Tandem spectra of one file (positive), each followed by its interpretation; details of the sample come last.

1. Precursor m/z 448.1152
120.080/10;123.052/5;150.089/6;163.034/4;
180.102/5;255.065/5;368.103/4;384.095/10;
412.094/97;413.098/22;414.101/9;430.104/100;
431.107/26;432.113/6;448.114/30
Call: Losses from the precursor: H2O to 430.104, 2 H2O to 412.094. Candidate ion formulas, none certain: C21H20F2N3O4S+ (93% of fragment height). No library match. Elutes at 4.9 min.

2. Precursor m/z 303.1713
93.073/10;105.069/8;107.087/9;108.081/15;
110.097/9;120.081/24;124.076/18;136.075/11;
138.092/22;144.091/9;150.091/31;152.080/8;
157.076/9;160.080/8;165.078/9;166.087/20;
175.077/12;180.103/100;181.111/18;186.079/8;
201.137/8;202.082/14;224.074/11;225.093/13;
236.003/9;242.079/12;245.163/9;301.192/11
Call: Ion C17H23N2O3+, likely [M+H]+ of C17H22N2O3; structure open. A better scan would help confirm this. Elutes at 5.1 min.
Peak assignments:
105.069 C8H9+
108.081 C7H10N+
110.097 C7H12N+
120.081 C8H10N+
124.076 C7H10NO+
136.075 C8H10NO+
138.092 C8H12NO+
150.091 C9H12NO+
157.076 C10H9N2+
166.087 C9H12NO2+
180.103 C10H14NO2+
201.137 C13H17N2+
245.163 C15H21N2O+ (loss of C2H2O2)

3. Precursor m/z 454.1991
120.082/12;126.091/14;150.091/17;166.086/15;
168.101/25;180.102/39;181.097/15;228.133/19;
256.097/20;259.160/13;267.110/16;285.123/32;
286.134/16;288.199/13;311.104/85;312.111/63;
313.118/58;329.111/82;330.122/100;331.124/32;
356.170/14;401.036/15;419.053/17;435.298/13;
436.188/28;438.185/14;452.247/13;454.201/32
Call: Losses from the precursor: H2O to 436.188. By mass alone: 120.082 C8H10N+. Candidate ion formulas, none certain: C24H28N3O6+ (88% of fragment height). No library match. Elutes at 4.9 min.

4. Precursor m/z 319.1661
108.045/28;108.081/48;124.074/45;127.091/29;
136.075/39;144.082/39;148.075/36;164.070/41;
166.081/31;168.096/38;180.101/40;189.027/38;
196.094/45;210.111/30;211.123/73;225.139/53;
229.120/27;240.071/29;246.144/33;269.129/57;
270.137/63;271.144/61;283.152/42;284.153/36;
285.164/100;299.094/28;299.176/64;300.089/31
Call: Best ion formula, uncertain: C17H23N2O4+. A better scan would help confirm this. Elutes at 4.9 min.

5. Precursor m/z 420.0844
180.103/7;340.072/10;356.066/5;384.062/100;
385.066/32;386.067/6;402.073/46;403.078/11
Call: Ion C21H14N3O7+, likely [M+H]+ of C21H13N3O7; structure open. Elutes at 4.7 min.
Peak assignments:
402.073 C21H12N3O6+ (loss of H2O)

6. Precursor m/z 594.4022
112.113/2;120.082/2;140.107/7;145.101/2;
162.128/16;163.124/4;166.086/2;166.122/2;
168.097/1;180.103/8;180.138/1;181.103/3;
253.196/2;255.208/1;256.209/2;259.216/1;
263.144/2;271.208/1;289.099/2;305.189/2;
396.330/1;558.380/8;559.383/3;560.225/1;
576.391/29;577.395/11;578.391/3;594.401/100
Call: Ion C33H56NO8+, likely [M+H]+ of C33H55NO8; structure open. Likely class: Steroids and steroid derivatives. Elutes at 4.6 min.
Peak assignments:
140.107 C8H14NO+
145.101 C11H13+
162.128 C11H16N+
166.086 C9H12NO2+
166.122 C10H16NO+
180.103 C10H14NO2+
180.138 C11H18NO+
253.196 C19H25+
255.208 C19H27+
263.144 C19H19O+
305.189 C22H25O+
558.380 C33H52NO6+ (loss of 2 H2O)
576.391 C33H54NO7+ (loss of H2O)
594.401 precursor

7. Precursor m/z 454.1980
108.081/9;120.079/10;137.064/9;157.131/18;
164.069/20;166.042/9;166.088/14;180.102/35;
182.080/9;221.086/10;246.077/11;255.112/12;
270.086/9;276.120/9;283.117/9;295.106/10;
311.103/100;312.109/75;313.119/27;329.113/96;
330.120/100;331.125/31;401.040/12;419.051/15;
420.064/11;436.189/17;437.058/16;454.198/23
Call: Losses from the precursor: H2O to 436.189. By mass alone: 108.081 C7H10N+. No confident formula. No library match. Elutes at 4.7 min.

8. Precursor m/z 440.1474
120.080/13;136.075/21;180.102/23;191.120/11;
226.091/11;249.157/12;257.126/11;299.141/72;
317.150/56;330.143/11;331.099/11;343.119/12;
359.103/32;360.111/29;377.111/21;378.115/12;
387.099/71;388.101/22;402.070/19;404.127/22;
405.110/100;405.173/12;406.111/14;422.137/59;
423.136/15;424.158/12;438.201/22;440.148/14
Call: Losses from the precursor: H2O to 422.137, H2O + NH3 to 405.110, 2 H2O to 404.127. Candidate ion formulas, none certain: C20H27NO8P+ (74% of fragment height); C21H27ClNO7+ (74% of fragment height). If right, neutral C20H26NO8P, [M+H]+. Under C20H27NO8P+: fragment formulas: 422.137 C20H25NO7P+, 405.110 C20H22O7P+, 404.127 C20H23NO6P+, 387.099 C20H20O6P+, 377.111 C19H22O6P+, 359.103 C19H20O5P+, 299.141 C15H24O4P+, 180.102 C10H14NO2+, 136.075 C8H10NO+, 120.080 C8H10N+. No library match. Elutes at 4.4 min.

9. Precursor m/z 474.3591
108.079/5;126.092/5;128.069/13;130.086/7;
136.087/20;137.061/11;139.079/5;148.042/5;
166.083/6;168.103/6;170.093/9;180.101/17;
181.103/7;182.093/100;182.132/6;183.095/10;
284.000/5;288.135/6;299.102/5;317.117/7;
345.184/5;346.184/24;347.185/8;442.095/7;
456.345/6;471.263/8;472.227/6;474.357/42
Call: Best ion formula, uncertain: C29H48NO4+. A better scan would help confirm this. Elutes at 5.0 min.
Peak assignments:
126.092 C7H12NO+
128.069 C6H10NO2+
130.086 C6H12NO2+
168.103 C9H14NO2+
180.101 C10H14NO2+
456.345 C29H46NO3+ (loss of H2O)
474.357 precursor

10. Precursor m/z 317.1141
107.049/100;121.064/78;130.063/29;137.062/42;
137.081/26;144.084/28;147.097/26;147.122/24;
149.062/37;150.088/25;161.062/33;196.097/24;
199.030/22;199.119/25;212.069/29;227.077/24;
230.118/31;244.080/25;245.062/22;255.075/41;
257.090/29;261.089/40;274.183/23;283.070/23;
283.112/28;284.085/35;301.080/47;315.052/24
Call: Best ion formula, uncertain: C16H17N2O5+. A better scan would help confirm this. Elutes at 4.3 min.

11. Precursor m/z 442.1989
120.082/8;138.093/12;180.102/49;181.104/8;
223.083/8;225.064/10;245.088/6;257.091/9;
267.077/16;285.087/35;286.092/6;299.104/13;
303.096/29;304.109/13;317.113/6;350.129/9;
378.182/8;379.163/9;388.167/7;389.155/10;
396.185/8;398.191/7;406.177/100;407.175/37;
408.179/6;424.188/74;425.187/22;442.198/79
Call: Ion C23H28N3O6+, likely [M+H]+ of C23H27N3O6; structure open. Elutes at 4.7 min.
Peak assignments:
120.082 C8H10N+
180.102 C10H14NO2+
225.064 C13H9N2O2+
257.091 C14H13N2O3+
267.077 C15H11N2O3+
285.087 C15H13N2O4+
303.096 C15H15N2O5+
317.113 C16H17N2O5+
378.182 C22H24N3O3+ (loss of CH2O2 + H2O)
379.163 C22H23N2O4+ (loss of CH5NO2)
388.167 C23H22N3O3+ (loss of 3 H2O)
406.177 C23H24N3O4+ (loss of 2 H2O)
424.188 C23H26N3O5+ (loss of H2O)
442.198 precursor

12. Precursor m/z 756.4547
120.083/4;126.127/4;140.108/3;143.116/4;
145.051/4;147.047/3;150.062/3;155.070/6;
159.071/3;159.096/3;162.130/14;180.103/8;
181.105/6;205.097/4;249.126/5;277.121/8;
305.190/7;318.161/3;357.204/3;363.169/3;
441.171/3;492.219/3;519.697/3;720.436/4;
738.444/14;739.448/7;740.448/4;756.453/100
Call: Losses from the precursor: H2O to 738.444, 2 H2O to 720.436. By mass alone: 140.108 C8H14NO+, 126.127 C8H16N+. No confident formula. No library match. Elutes at 4.8 min.

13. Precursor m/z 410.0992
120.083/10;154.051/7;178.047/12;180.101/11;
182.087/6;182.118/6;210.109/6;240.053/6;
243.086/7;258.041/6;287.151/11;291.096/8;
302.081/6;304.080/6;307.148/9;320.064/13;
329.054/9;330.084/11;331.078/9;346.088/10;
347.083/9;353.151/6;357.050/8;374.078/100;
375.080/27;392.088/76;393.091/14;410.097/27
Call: Ion C20H16N3O7+, likely [M+H]+ of C20H15N3O7; structure open. Elutes at 4.3 min.
Peak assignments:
258.041 C13H8NO5+
302.081 C19H12NO3+
320.064 C17H10N3O4+ (loss of C3H6O3)
374.078 C20H12N3O5+ (loss of 2 H2O)
392.088 C20H14N3O6+ (loss of H2O)
410.097 precursor

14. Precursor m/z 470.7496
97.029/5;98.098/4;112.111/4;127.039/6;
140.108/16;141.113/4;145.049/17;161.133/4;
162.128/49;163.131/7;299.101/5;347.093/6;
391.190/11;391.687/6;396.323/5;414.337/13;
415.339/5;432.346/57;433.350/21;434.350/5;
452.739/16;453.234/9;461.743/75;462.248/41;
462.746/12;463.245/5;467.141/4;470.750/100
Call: Losses from the precursor: H2O to 452.739. By mass alone: 162.128 C11H16N+, 161.133 C12H17+, 112.111 C7H14N+, 97.029 C5H5O2+. No confident formula. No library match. Elutes at 4.7 min.

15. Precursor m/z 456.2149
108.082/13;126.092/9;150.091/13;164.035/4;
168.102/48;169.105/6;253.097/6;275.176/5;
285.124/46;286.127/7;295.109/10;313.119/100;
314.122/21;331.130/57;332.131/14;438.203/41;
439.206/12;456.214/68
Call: Ion C24H30N3O6+, likely [M+H]+ of C24H29N3O6; structure open. Elutes at 5.0 min.
Peak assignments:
126.092 C7H12NO+
150.091 C9H12NO+
164.035 C8H6NO3+
168.102 C9H14NO2+
253.097 C15H13N2O2+
275.176 C16H23N2O2+
285.124 C16H17N2O3+
438.203 C24H28N3O5+ (loss of H2O)
456.214 precursor

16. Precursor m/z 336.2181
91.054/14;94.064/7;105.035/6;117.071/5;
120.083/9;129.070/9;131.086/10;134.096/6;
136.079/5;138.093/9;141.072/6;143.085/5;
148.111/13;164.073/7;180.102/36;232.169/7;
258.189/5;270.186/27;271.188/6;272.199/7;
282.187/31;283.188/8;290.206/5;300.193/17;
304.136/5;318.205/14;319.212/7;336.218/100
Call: Best ion formula, uncertain: C19H30NO4+. Elutes at 4.4 min.
Peak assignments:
91.054 C7H7+
94.064 C6H8N+
117.071 C9H9+
129.070 C10H9+
131.086 C10H11+
134.096 C9H12N+
143.085 C11H11+
148.111 C10H14N+
180.102 C10H14NO2+
232.169 C15H22NO+
270.186 C18H24NO+ (loss of CH6O3)
272.199 C18H26NO+ (loss of CH2O2 + H2O)
283.188 C16H27O4+ (loss of C3H3N)
300.193 C19H26NO2+ (loss of 2 H2O)
318.205 C19H28NO3+ (loss of H2O)
336.218 precursor

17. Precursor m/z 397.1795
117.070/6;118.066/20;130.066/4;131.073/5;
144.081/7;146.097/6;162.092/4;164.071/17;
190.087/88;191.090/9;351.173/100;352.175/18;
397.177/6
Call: Losses from the precursor: CH2O2 to 351.173. By mass alone: 146.097 C10H12N+, 144.081 C10H10N+, 118.066 C8H8N+, 117.070 C9H9+. No confident formula. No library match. Elutes at 4.4 min.

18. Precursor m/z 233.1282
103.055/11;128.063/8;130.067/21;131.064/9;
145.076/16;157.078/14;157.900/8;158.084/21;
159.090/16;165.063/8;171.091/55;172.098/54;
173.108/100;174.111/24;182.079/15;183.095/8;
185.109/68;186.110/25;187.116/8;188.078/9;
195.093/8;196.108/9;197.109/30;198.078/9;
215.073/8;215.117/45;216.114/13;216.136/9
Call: Ion C13H17N2O2+, likely [M+H]+ of C13H16N2O2; structure open. Elutes at 4.3 min.
Peak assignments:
145.076 C9H9N2+ (loss of C4H8O2)
159.090 C10H11N2+ (loss of C3H6O2)
171.091 C11H11N2+ (loss of C2H6O2)
173.108 C11H13N2+ (loss of C2H4O2)
215.117 C13H15N2O+ (loss of H2O)

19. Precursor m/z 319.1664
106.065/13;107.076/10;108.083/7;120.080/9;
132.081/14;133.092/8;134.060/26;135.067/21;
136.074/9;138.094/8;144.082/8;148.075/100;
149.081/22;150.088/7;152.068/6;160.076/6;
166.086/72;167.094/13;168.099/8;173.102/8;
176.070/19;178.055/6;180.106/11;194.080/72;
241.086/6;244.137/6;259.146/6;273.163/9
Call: Ion C17H23N2O4+, likely [M+H]+ of C17H22N2O4; structure open. Elutes at 4.9 min.
Peak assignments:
106.065 C7H8N+
120.080 C8H10N+
132.081 C9H10N+
134.060 C8H8NO+
136.074 C8H10NO+
148.075 C9H10NO+
160.076 C10H10NO+
166.086 C9H12NO2+
176.070 C10H10NO2+
194.080 C10H12NO3+
241.086 C15H13O3+ (loss of C2H10N2O)

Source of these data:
Organisms in the study include: Homo sapiens, Rattus norvegicus
MS platform: maXis
Preparation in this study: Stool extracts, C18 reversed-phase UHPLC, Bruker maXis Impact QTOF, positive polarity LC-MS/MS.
Material: stool
Method: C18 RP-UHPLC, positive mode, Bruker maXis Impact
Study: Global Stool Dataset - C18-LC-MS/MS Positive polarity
Tags: Stool
